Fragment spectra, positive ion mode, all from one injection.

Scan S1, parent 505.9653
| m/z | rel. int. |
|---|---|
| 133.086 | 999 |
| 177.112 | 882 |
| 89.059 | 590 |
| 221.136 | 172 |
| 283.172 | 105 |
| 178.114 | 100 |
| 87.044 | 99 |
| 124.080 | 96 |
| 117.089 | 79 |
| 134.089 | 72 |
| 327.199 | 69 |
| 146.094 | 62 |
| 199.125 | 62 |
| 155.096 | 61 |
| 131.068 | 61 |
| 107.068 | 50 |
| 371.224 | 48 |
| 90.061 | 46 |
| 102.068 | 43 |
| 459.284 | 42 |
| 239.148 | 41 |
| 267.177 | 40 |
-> Low-mass fragments fit 89.059 C4H9O2+, 87.044 C4H7O2+. Commonly read as 89.059 (polyethylene glycol unit), though other structures fit. Retention 3.8 min.

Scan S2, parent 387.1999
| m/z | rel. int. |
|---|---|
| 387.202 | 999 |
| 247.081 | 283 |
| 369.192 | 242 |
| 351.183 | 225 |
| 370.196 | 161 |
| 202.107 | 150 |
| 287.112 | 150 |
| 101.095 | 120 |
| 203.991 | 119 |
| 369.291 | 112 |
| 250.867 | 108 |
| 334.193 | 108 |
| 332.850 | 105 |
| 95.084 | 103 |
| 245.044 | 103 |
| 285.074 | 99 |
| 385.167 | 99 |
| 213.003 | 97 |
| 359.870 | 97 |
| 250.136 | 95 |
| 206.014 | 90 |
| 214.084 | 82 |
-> Neutral losses: H2O to 369.192. Retention 4.2 min.

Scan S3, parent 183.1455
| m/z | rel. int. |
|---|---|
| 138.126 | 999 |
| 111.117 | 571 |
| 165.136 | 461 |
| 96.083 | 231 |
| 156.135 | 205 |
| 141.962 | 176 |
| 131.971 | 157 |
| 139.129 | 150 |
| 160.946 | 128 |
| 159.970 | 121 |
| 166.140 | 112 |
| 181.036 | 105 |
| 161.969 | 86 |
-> Neutral losses: H2O to 165.136, HCN to 156.135. Retention 4.2 min.

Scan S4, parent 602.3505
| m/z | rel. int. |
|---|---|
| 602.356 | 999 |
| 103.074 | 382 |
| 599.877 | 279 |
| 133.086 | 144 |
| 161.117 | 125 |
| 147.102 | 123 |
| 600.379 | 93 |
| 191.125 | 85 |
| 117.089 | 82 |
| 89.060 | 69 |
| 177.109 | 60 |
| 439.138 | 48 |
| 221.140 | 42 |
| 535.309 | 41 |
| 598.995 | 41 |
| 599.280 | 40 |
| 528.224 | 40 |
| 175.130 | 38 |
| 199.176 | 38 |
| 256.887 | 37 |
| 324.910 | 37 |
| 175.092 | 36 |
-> Low-mass fragments fit 89.060 C4H9O2+. Commonly read as 89.060 (polyethylene glycol unit), though other structures fit. Retention 4.5 min.

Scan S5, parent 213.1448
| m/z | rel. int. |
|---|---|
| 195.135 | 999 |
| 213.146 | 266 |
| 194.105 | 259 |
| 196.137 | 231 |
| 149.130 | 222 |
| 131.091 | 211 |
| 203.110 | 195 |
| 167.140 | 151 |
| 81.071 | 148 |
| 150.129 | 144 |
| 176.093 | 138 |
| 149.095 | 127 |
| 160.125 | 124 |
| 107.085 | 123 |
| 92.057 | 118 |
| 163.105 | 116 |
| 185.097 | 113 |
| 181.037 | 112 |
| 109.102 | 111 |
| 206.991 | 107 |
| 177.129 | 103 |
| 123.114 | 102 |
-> Neutral losses: H2O to 195.135, CH2O2 to 167.140, CH2O2 + H2O to 149.130. Low-mass fragments fit 150.129 C10H16N+, 109.102 C8H13+, 81.071 C6H9+. Retention 4.2 min.

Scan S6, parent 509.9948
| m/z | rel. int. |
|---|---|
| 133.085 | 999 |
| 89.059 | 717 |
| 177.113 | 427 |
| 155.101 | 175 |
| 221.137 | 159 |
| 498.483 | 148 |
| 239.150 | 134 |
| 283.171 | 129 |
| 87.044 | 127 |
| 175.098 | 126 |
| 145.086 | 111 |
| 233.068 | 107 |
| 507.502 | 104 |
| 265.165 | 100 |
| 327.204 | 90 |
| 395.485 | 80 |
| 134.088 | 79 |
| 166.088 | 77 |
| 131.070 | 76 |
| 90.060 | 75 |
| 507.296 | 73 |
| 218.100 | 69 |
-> Low-mass fragments fit 89.059 C4H9O2+, 87.044 C4H7O2+. Commonly read as 89.059 (polyethylene glycol unit), though other structures fit. Retention 4.2 min.

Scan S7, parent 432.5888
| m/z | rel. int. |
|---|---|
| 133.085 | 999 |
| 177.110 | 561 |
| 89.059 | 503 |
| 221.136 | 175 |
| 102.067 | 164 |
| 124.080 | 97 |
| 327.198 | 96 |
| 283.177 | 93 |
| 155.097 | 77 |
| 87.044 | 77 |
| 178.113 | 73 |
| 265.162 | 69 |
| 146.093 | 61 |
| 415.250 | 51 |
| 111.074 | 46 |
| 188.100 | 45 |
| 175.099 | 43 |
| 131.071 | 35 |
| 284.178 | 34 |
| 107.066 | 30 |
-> Low-mass fragments fit 89.059 C4H9O2+, 87.044 C4H7O2+. Commonly read as 89.059 (polyethylene glycol unit), though other structures fit. Retention 3.7 min.

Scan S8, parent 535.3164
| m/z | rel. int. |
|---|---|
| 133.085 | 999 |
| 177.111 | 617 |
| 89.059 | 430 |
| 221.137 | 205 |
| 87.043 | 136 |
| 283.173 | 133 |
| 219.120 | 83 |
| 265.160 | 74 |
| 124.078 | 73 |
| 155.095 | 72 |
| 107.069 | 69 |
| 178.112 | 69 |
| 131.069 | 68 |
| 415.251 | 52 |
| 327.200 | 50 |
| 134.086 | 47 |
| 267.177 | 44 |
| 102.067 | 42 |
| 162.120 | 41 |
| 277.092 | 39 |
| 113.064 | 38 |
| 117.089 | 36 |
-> Low-mass fragments fit 124.078 C7H10NO+, 107.069 C4H11O3+, 89.059 C4H9O2+, 87.043 C4H7O2+. Commonly read as 89.059 (polyethylene glycol unit), though other structures fit. Retention 3.9 min.

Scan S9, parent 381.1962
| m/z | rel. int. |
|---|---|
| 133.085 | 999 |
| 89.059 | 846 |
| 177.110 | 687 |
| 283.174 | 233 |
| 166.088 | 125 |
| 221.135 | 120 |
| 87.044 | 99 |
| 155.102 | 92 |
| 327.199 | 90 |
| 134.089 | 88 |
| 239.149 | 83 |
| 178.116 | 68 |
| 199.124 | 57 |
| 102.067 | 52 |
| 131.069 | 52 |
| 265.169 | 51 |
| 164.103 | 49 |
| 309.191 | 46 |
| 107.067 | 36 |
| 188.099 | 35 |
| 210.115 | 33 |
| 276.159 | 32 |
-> Low-mass fragments fit 89.059 C4H9O2+, 87.044 C4H7O2+. Commonly read as 89.059 (polyethylene glycol unit), though other structures fit. Retention 3.5 min.

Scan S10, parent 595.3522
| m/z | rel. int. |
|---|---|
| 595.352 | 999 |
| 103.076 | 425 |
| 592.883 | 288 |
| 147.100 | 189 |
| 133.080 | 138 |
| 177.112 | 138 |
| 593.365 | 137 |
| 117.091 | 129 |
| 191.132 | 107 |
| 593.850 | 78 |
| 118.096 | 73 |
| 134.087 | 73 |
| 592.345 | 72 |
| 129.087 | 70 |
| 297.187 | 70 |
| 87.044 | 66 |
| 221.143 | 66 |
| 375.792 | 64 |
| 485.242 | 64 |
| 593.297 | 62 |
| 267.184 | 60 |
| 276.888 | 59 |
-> Low-mass fragments fit 118.096 C4H12N3O+, 87.044 C4H7O2+. Retention 4.4 min.

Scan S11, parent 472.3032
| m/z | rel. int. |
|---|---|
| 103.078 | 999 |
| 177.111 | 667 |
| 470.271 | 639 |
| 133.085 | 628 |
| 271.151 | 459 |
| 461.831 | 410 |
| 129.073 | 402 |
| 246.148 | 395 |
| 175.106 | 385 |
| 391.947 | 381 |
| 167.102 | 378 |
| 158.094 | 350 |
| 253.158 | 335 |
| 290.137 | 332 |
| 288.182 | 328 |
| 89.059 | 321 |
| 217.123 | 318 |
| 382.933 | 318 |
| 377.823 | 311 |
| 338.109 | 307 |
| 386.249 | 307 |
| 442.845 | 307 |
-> Low-mass fragments fit 89.059 C4H9O2+. Commonly read as 89.059 (polyethylene glycol unit), though other structures fit. Retention 4.3 min.

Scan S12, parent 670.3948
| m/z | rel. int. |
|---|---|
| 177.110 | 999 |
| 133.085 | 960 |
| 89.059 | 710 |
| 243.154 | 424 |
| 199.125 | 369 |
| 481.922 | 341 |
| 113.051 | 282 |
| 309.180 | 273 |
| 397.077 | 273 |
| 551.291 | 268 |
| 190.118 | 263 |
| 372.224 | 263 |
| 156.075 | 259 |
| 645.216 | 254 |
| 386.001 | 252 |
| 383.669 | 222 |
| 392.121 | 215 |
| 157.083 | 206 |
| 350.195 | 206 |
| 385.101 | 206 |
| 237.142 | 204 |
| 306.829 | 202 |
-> Ion formula probably C31H60NO14+. A better scan would help confirm this. Retention 3.7 min.

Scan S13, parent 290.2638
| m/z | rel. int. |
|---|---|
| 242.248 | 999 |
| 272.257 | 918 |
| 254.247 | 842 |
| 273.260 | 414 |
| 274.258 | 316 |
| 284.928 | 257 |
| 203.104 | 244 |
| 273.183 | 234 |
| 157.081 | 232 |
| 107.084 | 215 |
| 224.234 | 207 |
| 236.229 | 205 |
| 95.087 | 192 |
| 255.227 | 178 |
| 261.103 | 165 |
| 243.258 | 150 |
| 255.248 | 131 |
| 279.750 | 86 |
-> Neutral losses: H2O + NH3 to 255.227. Retention 4.7 min.

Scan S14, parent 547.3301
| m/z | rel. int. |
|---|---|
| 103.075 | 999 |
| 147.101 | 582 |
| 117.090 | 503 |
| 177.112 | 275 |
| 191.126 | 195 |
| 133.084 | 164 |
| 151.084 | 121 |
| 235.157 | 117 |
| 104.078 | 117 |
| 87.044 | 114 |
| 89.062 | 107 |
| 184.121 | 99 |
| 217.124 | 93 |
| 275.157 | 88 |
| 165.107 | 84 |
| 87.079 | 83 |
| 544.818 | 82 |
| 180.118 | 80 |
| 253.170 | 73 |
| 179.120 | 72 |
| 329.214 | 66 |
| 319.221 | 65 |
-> [M+H]+ of C24H50O13; a weak lead is dodecaethylene glycol, OCCOCCOCCOCCOCCOCCOCCOCCOCCOCCOCCOCCO or something close to it. Retention 4.5 min.
Structure candidates for C24H50O13 [M+H]+, most likely first: dodecaethylene glycol, OCCOCCOCCOCCOCCOCCOCCOCCOCCOCCOCCOCCO 47% | other 53%
Fragment ions: 87.044 = C4H7O2+ | 87.079 = C5H11O+ | 103.075 = C5H11O2+ | 117.090 = C6H13O2+ | 133.084 = C6H13O3+ | 147.101 = C7H15O3+ | 177.112 = C8H17O4+ | 191.126 = C9H19O4+ | 217.124 = C14H17O2+ | 235.157 = C11H23O5+

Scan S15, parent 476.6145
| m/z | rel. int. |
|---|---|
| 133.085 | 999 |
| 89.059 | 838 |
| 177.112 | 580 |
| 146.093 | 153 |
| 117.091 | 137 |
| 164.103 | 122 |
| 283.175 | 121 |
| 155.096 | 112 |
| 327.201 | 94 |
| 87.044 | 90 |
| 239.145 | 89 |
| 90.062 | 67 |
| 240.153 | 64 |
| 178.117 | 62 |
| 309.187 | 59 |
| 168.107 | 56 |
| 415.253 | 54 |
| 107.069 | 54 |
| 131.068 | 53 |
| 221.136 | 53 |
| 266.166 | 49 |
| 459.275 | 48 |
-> Low-mass fragments fit 107.069 C4H11O3+, 89.059 C4H9O2+, 87.044 C4H7O2+. Commonly read as 89.059 (polyethylene glycol unit), though other structures fit. Retention 3.8 min.

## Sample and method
Organism or sample type: Homo sapiens
Mass spectrometer: maXis
Material: facial skin swab
Extract: ethanol-water 1:1
Method: C18 reverse phase, ESI positive, maXis
Clinical group: healthy
Study: Shiseido skin samples
Repository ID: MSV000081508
